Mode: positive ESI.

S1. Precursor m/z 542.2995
[70.0653, 88.5%] <C4H8N+>
[86.0964, 24.4%] <C5H12N+>
[116.0704, 20.1%] <C5H10NO2+>
[169.1334, 81.5%] <C9H17N2O+>
[171.1125, 23.1%] <C8H15N2O2+>
[187.1072, 26.4%] <C8H15N2O3+>
[197.1282, 100.0%] <C10H17N2O2+>
[242.1499, 19.6%] <C11H20N3O3+>
[328.1687, 47.0%] <C15H26N3O3S+>
[427.2360, 17.7%] <C20H35N4O4S+>
Interpretation: Ion C25H44N5O6S+, likely [M+H]+ of C25H43N5O6S; structure open. It comes off at 3.2 min.

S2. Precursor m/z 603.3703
[70.0653, 16.5%] <C4H8N+>
[86.0964, 100.0%] <C5H12N+>
[110.0713, 4.8%] <C5H8N3+>
[145.0284, 4.3%] <C9H5O2+>
[177.0544, 32.9%] <C10H9O3+>
[199.1801, 18.5%] <C11H23N2O+>
[227.1756, 12.6%] <C12H23N2O2+>
[258.1443, 15.5%] <C11H20N3O4+>
[371.2301, 9.1%]
[456.3217, 3.4%]
Interpretation: Ion formula probably C27H51N6O9+. It comes off at 3.2 min.

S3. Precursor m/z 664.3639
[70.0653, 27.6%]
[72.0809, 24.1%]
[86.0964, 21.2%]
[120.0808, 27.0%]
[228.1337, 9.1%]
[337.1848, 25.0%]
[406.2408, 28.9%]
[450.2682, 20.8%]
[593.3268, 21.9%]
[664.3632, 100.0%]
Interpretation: Low-mass fragments fit 120.0808 C8H10N+, 86.0964 C5H12N+, 72.0809 C4H10N+, 70.0653 C4H8N+. It comes off at 3.2 min.

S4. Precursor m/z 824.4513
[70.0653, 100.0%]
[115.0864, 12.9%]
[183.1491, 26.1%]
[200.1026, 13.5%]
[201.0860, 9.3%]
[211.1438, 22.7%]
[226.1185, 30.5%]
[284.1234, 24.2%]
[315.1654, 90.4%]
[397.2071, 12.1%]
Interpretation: Low-mass fragments fit 115.0864 C5H11N2O+, 70.0653 C4H8N+. It comes off at 3.2 min.

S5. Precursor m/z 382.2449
[70.0654, 15.1%] <C4H8N+>
[86.0963, 22.2%] <C5H12N+>
[110.0711, 100.0%] <C5H8N3+>
[156.0766, 12.0%] <C6H10N3O2+>
[166.0609, 17.6%] <C7H8N3O2+>
[178.1337, 15.8%] <C10H16N3+>
[223.1552, 39.3%] <C11H19N4O+>
[251.1499, 44.8%] <C12H19N4O2+>
[269.1605, 21.8%] <C12H21N4O3+>
[382.2479, 11.2%] <C18H32N5O4+ precursor>
Interpretation: [M+H]+ of C18H31N5O4; a weak lead is CCC(C)C(N)C(=O)NC(Cc1cnc[nH]1)C(=O)NC(CC(C)C)C(=O)O or something close to it. Likely class: Polypeptides. It comes off at 3.2 min.
Ranked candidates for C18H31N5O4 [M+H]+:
- CC(C)CC(N)C(=O)NC(Cc1cnc[nH]1)C(=O)NC(CC(C)C)C(=O)O 0.15
- CCC(C)C(NC(=O)C(Cc1cnc[nH]1)NC(=O)C(N)CC(C)C)C(=O)O 0.09
- CCC(C)C(N)C(=O)NC(Cc1cnc[nH]1)C(=O)NC(CC(C)C)C(=O)O 0.05
- CCC(C)C(N)C(=O)NC(Cc1cnc[nH]1)C(=O)NC(C(=O)O)C(C)CC 0.04
- not listed 0.67

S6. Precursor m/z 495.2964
[70.0653, 22.4%] <C4H8N+>
[84.0807, 17.3%] <C5H10N+>
[100.0755, 20.3%] <C5H10NO+>
[112.1119, 27.0%] <C7H14N+>
[129.1385, 17.0%] <C7H17N2+>
[147.0438, 23.2%] <C9H7O2+>
[155.1175, 17.9%] <C8H15N2O+>
[204.1015, 13.9%] <C12H14NO2+>
[466.2685, 14.7%] <C27H36N3O4+ (CH3N lost)>
[495.2960, 100.0%] <C28H39N4O4+ precursor>
Interpretation: [M+H]+ of C28H38N4O4; a weak lead is O=C1CC(c2ccc(O)cc2)NCCCNCCCCN(C(=O)C=Cc2ccc(O)cc2)CCCN1 or something close to it. It comes off at 3.2 min.
Ranked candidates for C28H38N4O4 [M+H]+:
- O=C1CC(c2ccc(O)cc2)NCCCNCCCCN(C(=O)C=Cc2ccc(O)cc2)CCCN1 0.40
- not listed 0.60

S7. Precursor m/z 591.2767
[86.0964, 51.9%] <C5H12N+>
[130.0650, 65.3%] <C9H8N+>
[132.0805, 26.0%] <C9H10N+>
[143.0450, 32.7%] <C5H7N2O3+>
[157.1335, 31.8%] <C8H17N2O+>
[185.1278, 29.4%] <C9H17N2O2+>
[256.0898, 32.5%]
[274.1181, 75.3%] <C14H16N3O3+>
[302.1129, 100.0%] <C15H16N3O4+>
[373.1498, 76.8%]
Interpretation: Ion formula probably C27H39N6O9+. It comes off at 3.2 min.

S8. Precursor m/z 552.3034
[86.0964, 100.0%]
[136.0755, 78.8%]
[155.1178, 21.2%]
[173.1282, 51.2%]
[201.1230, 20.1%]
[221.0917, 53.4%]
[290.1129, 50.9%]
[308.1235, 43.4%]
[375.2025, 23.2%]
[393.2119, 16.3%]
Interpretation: Low-mass fragments fit 173.1282 C8H17N2O2+, 155.1178 C8H15N2O+, 136.0755 C8H10NO+, 86.0964 C5H12N+. It comes off at 3.2 min.

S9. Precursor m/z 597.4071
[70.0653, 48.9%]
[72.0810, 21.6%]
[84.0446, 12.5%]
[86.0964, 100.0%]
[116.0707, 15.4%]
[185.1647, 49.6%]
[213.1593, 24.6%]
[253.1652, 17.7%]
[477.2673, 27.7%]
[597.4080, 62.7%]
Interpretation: Low-mass fragments fit 116.0707 C5H10NO2+, 86.0964 C5H12N+, 84.0446 C4H6NO+, 72.0810 C4H10N+, 70.0653 C4H8N+. It comes off at 3.2 min.

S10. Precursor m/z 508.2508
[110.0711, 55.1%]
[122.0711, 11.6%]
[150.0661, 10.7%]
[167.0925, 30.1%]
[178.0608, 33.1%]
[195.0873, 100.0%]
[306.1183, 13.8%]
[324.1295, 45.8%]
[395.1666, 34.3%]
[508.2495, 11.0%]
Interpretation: Low-mass fragments fit 167.0925 C7H11N4O+, 122.0711 C6H8N3+, 110.0711 C5H8N3+. Ranked ion formulas (unconfirmed): C22H34N7O7+ 0.20. It comes off at 3.3 min.

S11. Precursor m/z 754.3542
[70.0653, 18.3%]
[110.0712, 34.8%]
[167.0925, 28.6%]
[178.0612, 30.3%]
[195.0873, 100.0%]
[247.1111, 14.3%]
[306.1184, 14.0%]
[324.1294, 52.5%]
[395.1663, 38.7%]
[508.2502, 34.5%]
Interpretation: Low-mass fragments fit 167.0925 C7H11N4O+, 110.0712 C5H8N3+, 70.0653 C4H8N+. It comes off at 3.3 min.

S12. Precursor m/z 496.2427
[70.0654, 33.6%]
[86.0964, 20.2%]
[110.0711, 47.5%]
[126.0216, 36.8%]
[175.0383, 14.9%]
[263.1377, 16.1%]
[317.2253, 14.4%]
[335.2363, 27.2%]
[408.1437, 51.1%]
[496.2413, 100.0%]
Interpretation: Low-mass fragments fit 110.0711 C5H8N3+, 86.0964 C5H12N+, 70.0654 C4H8N+. Ranked ion formulas (unconfirmed): C19H38N5O8S+ 0.15. It comes off at 3.3 min.

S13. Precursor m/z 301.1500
[70.0655, 7.4%] <C4H8N+>
[74.0238, 17.6%] <C2H4NO2+>
[86.0964, 46.7%] <C5H12N+>
[130.0650, 35.4%] <C9H8N+>
[130.0859, 17.7%] <C6H12NO2+>
[144.0806, 100.0%] <C10H10N+>
[170.0598, 35.2%] <C11H8NO+>
[255.1129, 14.2%]
[273.1593, 9.3%]
[301.1525, 19.9%] <C12H21N4O5+ precursor>
Interpretation: Ion formula probably C12H21N4O5+. The call may need more than this one scan. It comes off at 3.3 min.

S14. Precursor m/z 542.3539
[70.0653, 78.2%] <C4H8N+>
[86.0964, 45.8%] <C5H12N+>
[112.1119, 27.8%] <C7H14N+>
[129.1385, 22.6%] <C7H17N2+>
[185.1647, 25.2%] <C10H21N2O+>
[191.0701, 82.7%] <C11H11O3+>
[213.1595, 15.4%] <C11H21N2O2+>
[229.1543, 100.0%] <C11H21N2O3+>
[330.2014, 20.7%] <C15H28N3O5+>
[411.2213, 69.3%]
Interpretation: Ion C26H48N5O7+, likely [M+H]+ of C26H47N5O7; structure open. It comes off at 3.3 min.

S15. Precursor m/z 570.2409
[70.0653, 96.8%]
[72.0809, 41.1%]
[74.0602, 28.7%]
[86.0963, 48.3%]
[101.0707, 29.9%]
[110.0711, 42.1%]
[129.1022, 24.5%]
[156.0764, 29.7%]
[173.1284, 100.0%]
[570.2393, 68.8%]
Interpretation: Low-mass fragments fit 173.1284 C8H17N2O2+, 156.0764 C6H10N3O2+, 129.1022 C6H13N2O+, 110.0711 C5H8N3+, 101.0707 C4H9N2O+, 86.0963 C5H12N+, 74.0602 C3H8NO+, 72.0809 C4H10N+, 70.0653 C4H8N+. It comes off at 3.3 min.

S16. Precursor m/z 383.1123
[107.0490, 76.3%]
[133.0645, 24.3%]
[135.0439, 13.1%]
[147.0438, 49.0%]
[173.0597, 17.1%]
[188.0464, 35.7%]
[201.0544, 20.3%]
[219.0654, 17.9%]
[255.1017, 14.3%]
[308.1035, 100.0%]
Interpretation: Low-mass fragments fit 107.0490 C7H7O+. It comes off at 3.3 min.

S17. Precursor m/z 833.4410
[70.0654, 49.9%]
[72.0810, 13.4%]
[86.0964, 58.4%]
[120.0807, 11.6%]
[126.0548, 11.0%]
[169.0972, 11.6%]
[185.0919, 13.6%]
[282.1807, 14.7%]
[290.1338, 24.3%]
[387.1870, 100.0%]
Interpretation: Low-mass fragments fit 169.0972 C8H13N2O2+, 126.0548 C6H8NO2+, 120.0807 C8H10N+, 86.0964 C5H12N+, 72.0810 C4H10N+, 70.0654 C4H8N+. It comes off at 3.3 min.

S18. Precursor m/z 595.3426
[70.0653, 10.6%] <C4H8N+>
[86.0964, 10.9%] <C5H12N+>
[339.1634, 62.5%] <C13H24N4NaO5+>
[383.1903, 38.9%] <C15H28N4NaO6+>
[406.2422, 7.3%]
[450.2679, 10.2%] <C20H37N5NaO5+>
[452.2478, 27.0%] <C19H35N5NaO6+>
[496.2733, 47.3%] <C21H39N5NaO7+ (C5H9NO lost)>
[551.3138, 10.6%] <C24H44N6NaO7+ (C2H4O lost)>
[595.3417, 100.0%] <C26H48N6NaO8+ precursor>
Interpretation: Ion formula probably C26H48N6NaO8+. It comes off at 3.3 min.

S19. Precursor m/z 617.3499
[70.0654, 8.1%] <C4H8N+>
[86.0964, 100.0%] <C5H12N+>
[171.1126, 11.0%] <C8H15N2O2+>
[199.1803, 15.1%] <C11H23N2O+>
[201.1230, 78.3%] <C9H17N2O3+>
[227.1751, 7.0%] <C12H23N2O2+>
[229.1181, 69.7%] <C10H17N2O4+>
[258.1454, 9.1%] <C11H20N3O4+>
[276.1548, 6.3%] <C11H22N3O5+>
[342.2016, 45.8%] <C16H28N3O5+>
Interpretation: Ion formula probably C27H49N6O10+. It comes off at 3.3 min.

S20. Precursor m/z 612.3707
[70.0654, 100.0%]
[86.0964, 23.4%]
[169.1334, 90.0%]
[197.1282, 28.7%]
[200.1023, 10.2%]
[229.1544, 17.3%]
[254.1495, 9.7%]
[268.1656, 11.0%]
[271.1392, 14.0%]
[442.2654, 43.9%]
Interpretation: Low-mass fragments fit 169.1334 C9H17N2O+, 86.0964 C5H12N+, 70.0654 C4H8N+. It comes off at 3.4 min.

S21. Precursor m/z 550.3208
[70.0653, 9.6%] <C4H8N+>
[72.0810, 11.7%] <C4H10N+>
[84.0809, 12.3%] <C5H10N+>
[86.0965, 15.1%] <C5H12N+>
[120.0809, 10.0%] <C8H10N+>
[308.1570, 26.0%]
[338.1685, 24.3%] <C14H25N3NaO5+>
[421.2422, 23.3%] <C19H34N4NaO5+>
[451.2523, 38.3%] <C20H36N4NaO6+ (C5H9NO lost)>
[550.3198, 100.0%] <C25H45N5NaO7+ precursor>
Interpretation: Ion formula probably C25H45N5NaO7+. It comes off at 3.4 min.

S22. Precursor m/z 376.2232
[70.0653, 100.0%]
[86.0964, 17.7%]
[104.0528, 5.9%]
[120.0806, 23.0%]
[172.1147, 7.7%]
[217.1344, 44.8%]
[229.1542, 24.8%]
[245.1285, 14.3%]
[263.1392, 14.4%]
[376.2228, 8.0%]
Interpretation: Low-mass fragments fit 120.0806 C8H10N+, 86.0964 C5H12N+, 70.0653 C4H8N+. It comes off at 3.4 min.

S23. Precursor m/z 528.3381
[70.0653, 30.9%] <C4H8N+>
[86.0964, 100.0%] <C5H12N+>
[157.0970, 31.5%] <C7H13N2O2+>
[183.1490, 10.3%] <C10H19N2O+>
[185.0918, 33.5%] <C8H13N2O3+>
[199.1800, 6.1%] <C11H23N2O+>
[211.1438, 5.6%] <C11H19N2O2+>
[227.1748, 6.0%] <C12H23N2O2+>
[298.1752, 28.9%] <C14H24N3O4+>
[411.2594, 9.4%] <C20H35N4O5+>
Interpretation: Ion formula probably C25H46N5O7+. It comes off at 3.4 min.

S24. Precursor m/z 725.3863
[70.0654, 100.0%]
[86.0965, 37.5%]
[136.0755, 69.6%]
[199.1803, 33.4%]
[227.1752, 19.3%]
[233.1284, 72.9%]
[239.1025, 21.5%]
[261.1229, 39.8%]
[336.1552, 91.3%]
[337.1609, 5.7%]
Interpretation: Low-mass fragments fit 136.0755 C8H10NO+, 86.0965 C5H12N+, 70.0654 C4H8N+. It comes off at 3.4 min.

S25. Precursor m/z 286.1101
[70.0654, 45.2%] <C4H8N+>
[86.0964, 32.0%] <C5H12N+>
[111.0440, 36.5%] <C6H7O2+>
[122.0601, 30.2%] <C7H8NO+>
[151.0577, 28.5%] <C9H11S+>
[164.1069, 44.4%] <C10H14NO+>
[165.0906, 48.3%] <C10H13O2+>
[181.0681, 30.5%] <C10H13OS+>
[182.1174, 66.7%] <C10H16NO2+>
[286.1095, 100.0%] <C13H20NO4S+ precursor>
Interpretation: Ion formula probably C13H20NO4S+. The call may need more than this one scan. It comes off at 3.4 min.

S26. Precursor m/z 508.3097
[86.0962, 7.3%] <C5H12N+>
[211.1054, 16.0%] <C8H16N2NaO3+>
[278.1832, 16.2%] <C13H25N3NaO2+>
[305.1954, 5.2%]
[324.1889, 47.6%] <C14H27N3NaO4+>
[332.0833, 6.8%]
[391.2672, 32.4%] <C19H36N4NaO3+>
[419.2646, 6.0%] <C22H35N4O4+ (CH8NNaO2 lost)>
[437.2729, 33.5%] <C20H38N4NaO5+ (C3H5NO lost)>
[508.3102, 100.0%] <C23H43N5NaO6+ precursor>
Interpretation: Ion formula probably C23H43N5NaO6+. It comes off at 3.5 min.
Ranked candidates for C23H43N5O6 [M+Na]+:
- CCC(C)C(NC(=O)C(NC(=O)C(CC(C)C)NC(=O)C(C)N)C(C)C)C(=O)NC(C)C(=O)O 0.15
- CC(C)CC(N)C(=O)NC(C)C(=O)NC(C)C(=O)NC(C(=O)NC(CC(C)C)C(=O)O)C(C)C 0.06
- CCC(C)C(N)C(=O)NC(C)C(=O)NC(C)C(=O)NC(C(=O)NC(CC(C)C)C(=O)O)C(C)C 0.05
- CCC(C)C(N)C(=O)NC(C)C(=O)NC(C)C(=O)NC(CC(C)C)C(=O)NC(C(=O)O)C(C)C 0.05
- not listed 0.69

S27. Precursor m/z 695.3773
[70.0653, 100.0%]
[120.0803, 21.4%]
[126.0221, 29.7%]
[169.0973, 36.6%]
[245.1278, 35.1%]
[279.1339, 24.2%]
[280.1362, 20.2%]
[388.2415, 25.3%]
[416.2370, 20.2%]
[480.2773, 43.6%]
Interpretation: Low-mass fragments fit 169.0973 C8H13N2O2+, 120.0803 C8H10N+, 70.0653 C4H8N+. It comes off at 3.5 min.

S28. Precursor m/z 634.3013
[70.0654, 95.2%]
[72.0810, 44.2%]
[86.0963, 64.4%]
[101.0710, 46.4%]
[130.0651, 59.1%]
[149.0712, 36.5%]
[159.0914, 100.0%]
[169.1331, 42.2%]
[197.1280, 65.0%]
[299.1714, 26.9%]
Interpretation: Low-mass fragments fit 159.0914 C10H11N2+, 130.0651 C9H8N+, 101.0710 C4H9N2O+, 86.0963 C5H12N+, 72.0810 C4H10N+, 70.0654 C4H8N+. It comes off at 3.5 min.

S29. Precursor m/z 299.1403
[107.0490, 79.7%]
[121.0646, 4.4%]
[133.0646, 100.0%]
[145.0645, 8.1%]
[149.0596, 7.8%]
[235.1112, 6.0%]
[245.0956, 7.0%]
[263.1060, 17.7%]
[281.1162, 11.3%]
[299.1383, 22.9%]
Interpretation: Low-mass fragments fit 107.0490 C7H7O+. Ranked ion formulas (unconfirmed): C15H24O4P+ 0.41. It comes off at 3.5 min.

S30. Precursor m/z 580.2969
[72.0810, 47.8%] <C4H10N+>
[86.0964, 91.2%] <C5H12N+>
[120.0805, 18.8%] <C8H10N+>
[166.0862, 18.9%] <C9H12NO2+>
[173.1283, 100.0%] <C8H17N2O2+>
[201.1230, 65.2%] <C9H17N2O3+>
[207.1127, 50.1%] <C11H15N2O2+>
[215.1027, 20.7%] <C9H15N2O4+>
[235.1073, 40.4%] <C12H15N2O3+>
[348.1914, 16.3%] <C18H26N3O4+>
Interpretation: Ion formula probably C27H42N5O9+. It comes off at 3.5 min.
Ranked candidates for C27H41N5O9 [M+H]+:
- CCC(C)C(NC(=O)C(N)CO)C(=O)NC(CC(=O)O)C(=O)NC(C(=O)NC(Cc1ccccc1)C(=O)O)C(C)C (in silico) 0.05
- CC(C)CC(NC(=O)C(CC(=O)O)NC(=O)C(N)C(C)C)C(=O)NC(CO)C(=O)NC(Cc1ccccc1)C(=O)O (in silico) 0.05
- CC(C)CC(NC(=O)C(NC(=O)C(N)CC(=O)O)C(C)C)C(=O)NC(CO)C(=O)NC(Cc1ccccc1)C(=O)O (in silico) 0.03
- not listed 0.87

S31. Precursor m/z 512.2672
[70.0654, 84.7%] <C4H8N+>
[86.0964, 48.8%] <C5H12N+>
[126.0218, 19.5%] <C2H8NO3S+>
[157.1336, 15.4%]
[183.1488, 13.7%]
[185.1283, 21.2%]
[215.1390, 100.0%]
[229.1546, 33.6%]
[351.2315, 24.0%] <C24H31O2+>
[369.2433, 14.4%] <C24H33O3+>
Interpretation: Ion formula probably C26H42NO7S+. Another ion of the same compound would help confirm this. It comes off at 3.5 min.

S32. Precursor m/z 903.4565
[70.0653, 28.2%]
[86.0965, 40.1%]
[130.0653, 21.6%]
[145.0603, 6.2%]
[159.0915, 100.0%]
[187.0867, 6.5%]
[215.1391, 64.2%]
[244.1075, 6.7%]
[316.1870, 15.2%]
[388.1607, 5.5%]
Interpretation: Low-mass fragments fit 159.0915 C10H11N2+, 145.0603 C5H9N2O3+, 130.0653 C9H8N+, 86.0965 C5H12N+, 70.0653 C4H8N+. It comes off at 3.5 min.

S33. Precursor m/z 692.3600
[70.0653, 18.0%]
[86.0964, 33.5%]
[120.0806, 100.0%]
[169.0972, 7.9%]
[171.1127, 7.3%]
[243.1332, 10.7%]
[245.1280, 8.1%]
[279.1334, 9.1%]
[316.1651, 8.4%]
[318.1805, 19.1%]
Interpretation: Low-mass fragments fit 171.1127 C8H15N2O2+, 169.0972 C8H13N2O2+, 120.0806 C8H10N+, 86.0964 C5H12N+, 70.0653 C4H8N+. It comes off at 3.5 min.

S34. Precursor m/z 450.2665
[126.0218, 69.2%] <C2H8NO3S+>
[133.1011, 15.1%] <C10H13+>
[135.1166, 52.2%] <C10H15+>
[147.1166, 73.5%] <C11H15+>
[149.1323, 37.6%] <C11H17+>
[161.1323, 100.0%] <C12H17+>
[177.1271, 31.2%] <C12H17O+>
[208.0635, 23.9%] <C7H14NO4S+>
[325.2519, 25.4%] <C23H33O+>
[450.2666, 53.8%] <C25H40NO4S+ precursor>
Interpretation: [M+H-2H2O]+ of C25H43NO6S; a weak lead is CC(CC(=O)NCCS(=O)(=O)O)C1CCC2C3C(O)CC4CC(O)CCC4(C)C3CCC12C or something close to it. It comes off at 3.6 min.

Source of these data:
Species: Mus musculus
Acquired on: Q Exactive
Preparation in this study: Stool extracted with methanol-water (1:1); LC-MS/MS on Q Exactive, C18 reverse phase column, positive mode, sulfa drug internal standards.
Time: necropsy
Material: stool
Extract: methanol-water (1:1)
Strain: C57BL/6N
Latitude and longitude as deposited: 42.06 N, 87.67 W
Treatment: MV
Method: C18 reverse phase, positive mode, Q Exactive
Sleep: sleep deprivation
Study: ONR Primary - Stool
